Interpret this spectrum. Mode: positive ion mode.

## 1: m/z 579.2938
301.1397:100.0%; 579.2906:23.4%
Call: Composition C32H44NaO8+; not identified further. This scan alone may not settle the call. It comes off at 1.5 min.

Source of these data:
Organism: Mus musculus
Study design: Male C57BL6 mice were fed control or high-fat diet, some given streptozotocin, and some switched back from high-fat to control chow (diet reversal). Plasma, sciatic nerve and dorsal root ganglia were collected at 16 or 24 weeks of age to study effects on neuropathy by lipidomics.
Time: 16 weeks of age
Treatment: high-fat diet plus streptozotocin
Strain: C57BL/6
Material: sciatic nerve
Study: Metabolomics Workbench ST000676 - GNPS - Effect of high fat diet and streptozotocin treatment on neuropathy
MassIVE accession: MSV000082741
